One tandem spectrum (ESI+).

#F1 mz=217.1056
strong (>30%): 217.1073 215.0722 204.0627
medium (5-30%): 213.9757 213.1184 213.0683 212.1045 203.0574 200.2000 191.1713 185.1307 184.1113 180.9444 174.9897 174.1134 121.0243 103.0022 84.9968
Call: Low-mass fragments fit 103.0022 C3H3O4+. No confident formula. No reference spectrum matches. It comes off at 4.9 min.
